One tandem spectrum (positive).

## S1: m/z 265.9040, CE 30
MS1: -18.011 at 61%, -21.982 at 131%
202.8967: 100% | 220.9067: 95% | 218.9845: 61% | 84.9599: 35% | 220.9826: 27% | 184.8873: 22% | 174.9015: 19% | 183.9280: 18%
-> Reads as inorganic or metal-containing ion. Confidence 0.80. tR 0.7 min.

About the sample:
Mass spectrometer: Thermo Orbitrap Exploris 120
Method: positive ion mode
Material: sterilized milk culture
Group: thermophile
Treatment: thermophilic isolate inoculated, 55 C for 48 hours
Strain: isolate GR1
Run details: chromatography: Reversed phase; ACQUITY UPLC HSS T3 (150 x 2.1mm,1.8um)
Dataset: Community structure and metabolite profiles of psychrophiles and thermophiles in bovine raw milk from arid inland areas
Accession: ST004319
